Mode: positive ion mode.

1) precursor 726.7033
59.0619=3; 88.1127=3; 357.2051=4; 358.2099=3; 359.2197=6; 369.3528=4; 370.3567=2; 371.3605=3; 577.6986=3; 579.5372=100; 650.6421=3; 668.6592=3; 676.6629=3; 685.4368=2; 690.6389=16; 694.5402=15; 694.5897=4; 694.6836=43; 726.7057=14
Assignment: Candidate ion formulas, none certain: C45H92NO5+ (score 0.13, explains 39%). It comes off at 526 s.

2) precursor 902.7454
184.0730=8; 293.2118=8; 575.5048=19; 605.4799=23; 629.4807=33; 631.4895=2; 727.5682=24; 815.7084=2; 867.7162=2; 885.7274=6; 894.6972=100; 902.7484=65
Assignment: The ion is C55H100NO8+. A better scan would help confirm this. It comes off at 527 s.

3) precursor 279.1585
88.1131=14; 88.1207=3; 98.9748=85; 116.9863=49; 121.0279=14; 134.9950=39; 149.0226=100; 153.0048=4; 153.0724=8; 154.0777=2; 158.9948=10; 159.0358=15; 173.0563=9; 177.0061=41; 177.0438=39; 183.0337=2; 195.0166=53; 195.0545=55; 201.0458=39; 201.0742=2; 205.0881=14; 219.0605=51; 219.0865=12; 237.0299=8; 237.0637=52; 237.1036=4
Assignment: Likely formula C16H22O4 ([M+H]+, ion C16H23O4+). Some main peaks are unassigned, so the spectrum may be mixed. It comes off at 527 s.

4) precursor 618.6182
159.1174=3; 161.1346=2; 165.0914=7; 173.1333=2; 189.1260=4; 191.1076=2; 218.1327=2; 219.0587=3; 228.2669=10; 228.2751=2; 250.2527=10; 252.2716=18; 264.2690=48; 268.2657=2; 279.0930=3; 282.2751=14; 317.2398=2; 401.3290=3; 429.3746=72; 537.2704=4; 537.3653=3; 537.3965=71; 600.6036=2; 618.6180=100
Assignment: Best ion formula, uncertain: C41H80NO2+. A better scan would help confirm this. It comes off at 528 s.

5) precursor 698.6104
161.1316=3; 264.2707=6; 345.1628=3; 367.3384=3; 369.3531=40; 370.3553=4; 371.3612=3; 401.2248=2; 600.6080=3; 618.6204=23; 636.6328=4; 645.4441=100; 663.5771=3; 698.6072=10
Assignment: Best ion formula, uncertain: C45H80NO4+. Some main peaks are unassigned, so the spectrum may be mixed. It comes off at 528 s.

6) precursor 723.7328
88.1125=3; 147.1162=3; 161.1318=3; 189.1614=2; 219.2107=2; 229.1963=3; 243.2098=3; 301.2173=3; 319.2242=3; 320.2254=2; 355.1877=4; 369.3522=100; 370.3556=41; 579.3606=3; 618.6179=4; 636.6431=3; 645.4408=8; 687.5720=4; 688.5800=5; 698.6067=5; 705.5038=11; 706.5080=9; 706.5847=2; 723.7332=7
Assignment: Candidate ion formulas, none certain: C46H95N2O3+ (score 0.50, explains 57%). If right, neutral C46H94N2O3, [M+H]+. It comes off at 528 s.

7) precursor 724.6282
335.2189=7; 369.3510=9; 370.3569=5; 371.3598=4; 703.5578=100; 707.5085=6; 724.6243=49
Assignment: Best ion formula, uncertain: C47H82NO4+. A better scan would help confirm this. Some main peaks are unassigned, so the spectrum may be mixed. It comes off at 530 s.

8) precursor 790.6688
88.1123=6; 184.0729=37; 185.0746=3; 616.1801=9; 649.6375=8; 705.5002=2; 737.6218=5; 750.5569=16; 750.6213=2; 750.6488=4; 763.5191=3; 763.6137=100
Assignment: Best ion formula, uncertain: C45H93NO7P+. It comes off at 531 s.

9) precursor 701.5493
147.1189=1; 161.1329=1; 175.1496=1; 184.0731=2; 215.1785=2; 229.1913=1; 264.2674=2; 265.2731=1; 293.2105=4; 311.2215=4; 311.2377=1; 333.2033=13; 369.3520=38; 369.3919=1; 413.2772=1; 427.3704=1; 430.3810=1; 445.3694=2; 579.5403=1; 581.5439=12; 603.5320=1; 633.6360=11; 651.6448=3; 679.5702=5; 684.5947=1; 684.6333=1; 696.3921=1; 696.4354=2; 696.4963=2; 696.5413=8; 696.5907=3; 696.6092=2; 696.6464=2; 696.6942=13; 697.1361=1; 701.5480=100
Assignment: Likely formula C45H74O4 ([M+Na]+, ion C45H74NaO4+). This ion alone may not settle the call. It comes off at 534 s.
Peaks:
- m/z 333.2033 C18H30NaO4+
- m/z 701.5480 precursor

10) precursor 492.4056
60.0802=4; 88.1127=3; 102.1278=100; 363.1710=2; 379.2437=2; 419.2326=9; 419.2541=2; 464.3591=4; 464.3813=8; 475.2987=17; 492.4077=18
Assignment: Best ion formula, uncertain: C30H54NO4+. A better scan would help confirm this. It comes off at 535 s.
Peaks:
- m/z 60.0802 C3H10N+
- m/z 102.1278 C6H16N+
- m/z 492.4077 precursor

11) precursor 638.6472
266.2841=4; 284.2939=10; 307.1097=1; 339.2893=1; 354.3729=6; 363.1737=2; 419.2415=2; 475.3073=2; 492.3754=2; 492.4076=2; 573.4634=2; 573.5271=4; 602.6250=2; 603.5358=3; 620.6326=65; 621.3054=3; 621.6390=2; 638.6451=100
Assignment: Probably Cer 41:0;O2, C41H83NO3, as [M+H]+. It comes off at 535 s.
Peaks:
- m/z 266.2841 C18H36N+
- m/z 284.2939 C18H38NO+
- m/z 354.3729 C23H48NO+
- m/z 620.6326 C41H82NO2+ loss of H2O
- m/z 638.6451 precursor

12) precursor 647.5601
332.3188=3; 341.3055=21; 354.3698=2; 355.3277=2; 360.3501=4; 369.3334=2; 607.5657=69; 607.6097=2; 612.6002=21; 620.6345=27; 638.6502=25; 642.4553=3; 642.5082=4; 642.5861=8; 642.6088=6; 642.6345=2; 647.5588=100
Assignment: Likely inorganic or metal-containing ion. It comes off at 536 s.

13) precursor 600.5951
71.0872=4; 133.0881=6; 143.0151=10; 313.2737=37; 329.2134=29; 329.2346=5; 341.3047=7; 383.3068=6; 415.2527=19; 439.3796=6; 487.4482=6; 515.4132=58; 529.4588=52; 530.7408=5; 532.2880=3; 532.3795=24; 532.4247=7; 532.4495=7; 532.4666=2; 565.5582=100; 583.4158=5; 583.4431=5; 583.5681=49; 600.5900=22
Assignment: Likely formula C37H74O4 ([M+NH4]+, ion C37H78NO4+). It comes off at 540 s.
Peaks:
- m/z 313.2737 C19H37O3+
- m/z 565.5582 C37H73O3+ loss of H2O + NH3
- m/z 583.5681 C37H75O4+ loss of NH3
- m/z 600.5900 precursor

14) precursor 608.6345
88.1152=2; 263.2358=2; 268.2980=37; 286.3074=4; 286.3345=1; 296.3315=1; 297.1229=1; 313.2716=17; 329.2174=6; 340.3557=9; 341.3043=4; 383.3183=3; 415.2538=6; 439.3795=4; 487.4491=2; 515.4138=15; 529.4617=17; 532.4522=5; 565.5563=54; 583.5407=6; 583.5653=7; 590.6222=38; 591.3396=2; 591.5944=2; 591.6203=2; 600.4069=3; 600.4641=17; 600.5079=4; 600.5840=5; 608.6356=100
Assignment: The ion is C40H82NO2+. A better scan would help confirm this. It comes off at 541 s.

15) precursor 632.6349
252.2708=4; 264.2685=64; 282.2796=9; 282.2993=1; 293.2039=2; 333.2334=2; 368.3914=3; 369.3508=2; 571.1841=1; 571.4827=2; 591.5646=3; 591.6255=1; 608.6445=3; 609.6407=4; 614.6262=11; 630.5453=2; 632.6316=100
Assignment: Best ion formula, uncertain: C42H82NO2+. A better scan would help confirm this. It comes off at 541 s.
Peaks:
- m/z 264.2685 C18H34N+
- m/z 282.2796 C18H36NO+
- m/z 368.3914 C24H50NO+
- m/z 614.6262 C42H80NO+ loss of H2O
- m/z 632.6316 precursor

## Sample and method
Organism or sample type: Mus musculus
Sample metadata: material: plasma; treatment: maternal control diet plus BPA; time: 10 months
Data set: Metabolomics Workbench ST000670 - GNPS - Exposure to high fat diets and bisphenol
